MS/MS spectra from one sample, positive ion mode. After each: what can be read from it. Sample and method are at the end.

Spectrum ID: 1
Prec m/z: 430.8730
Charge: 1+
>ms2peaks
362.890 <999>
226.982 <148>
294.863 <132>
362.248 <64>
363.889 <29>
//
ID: Reads as inorganic or metal-containing ion. Observed at 1.4 min.

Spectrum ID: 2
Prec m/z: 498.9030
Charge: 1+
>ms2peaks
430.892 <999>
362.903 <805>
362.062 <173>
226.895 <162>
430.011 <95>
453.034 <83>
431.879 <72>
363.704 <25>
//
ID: Reads as inorganic or metal-containing ion. Observed at 1.4 min.

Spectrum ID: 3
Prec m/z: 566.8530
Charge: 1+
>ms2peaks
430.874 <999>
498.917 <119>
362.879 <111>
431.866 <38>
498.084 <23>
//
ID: Reads as inorganic or metal-containing ion. Observed at 1.4 min.

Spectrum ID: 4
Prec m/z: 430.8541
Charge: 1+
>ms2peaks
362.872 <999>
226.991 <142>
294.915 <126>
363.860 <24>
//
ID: Reads as inorganic or metal-containing ion. Observed at 1.4 min.

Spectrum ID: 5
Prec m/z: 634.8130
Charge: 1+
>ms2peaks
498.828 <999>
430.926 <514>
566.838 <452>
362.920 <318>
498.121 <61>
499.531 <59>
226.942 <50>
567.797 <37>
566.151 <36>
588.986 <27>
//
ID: Reads as inorganic or metal-containing ion. Observed at 1.4 min.

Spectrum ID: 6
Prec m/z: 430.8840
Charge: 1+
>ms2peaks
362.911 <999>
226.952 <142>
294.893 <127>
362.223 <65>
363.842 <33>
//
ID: Reads as inorganic or metal-containing ion. Observed at 1.4 min.

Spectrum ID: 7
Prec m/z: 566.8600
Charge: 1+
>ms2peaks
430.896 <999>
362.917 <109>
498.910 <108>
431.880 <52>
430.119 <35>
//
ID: Reads as inorganic or metal-containing ion. Observed at 1.5 min.

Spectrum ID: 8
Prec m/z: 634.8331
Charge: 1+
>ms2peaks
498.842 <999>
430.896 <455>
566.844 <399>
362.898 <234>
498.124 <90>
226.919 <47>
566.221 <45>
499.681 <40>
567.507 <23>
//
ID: Reads as inorganic or metal-containing ion. Observed at 1.5 min.

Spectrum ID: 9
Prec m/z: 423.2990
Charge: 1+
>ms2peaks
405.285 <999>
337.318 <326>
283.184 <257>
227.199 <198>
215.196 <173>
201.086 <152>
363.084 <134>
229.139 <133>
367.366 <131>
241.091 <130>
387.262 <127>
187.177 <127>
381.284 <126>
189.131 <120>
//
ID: Best ion formula, uncertain: C27H39N2O2+. Some main peaks are unassigned, so the spectrum may be mixed. Observed at 20.8 min.

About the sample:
Source: Trichophyton erinacei
Acquired on: Orbitrap Fusion
Medium: Sabouraud dextrose broth
Material: culture broth extract
Strain: IMI 101051
Extract: HP-20 resin, acetone eluate
Dataset: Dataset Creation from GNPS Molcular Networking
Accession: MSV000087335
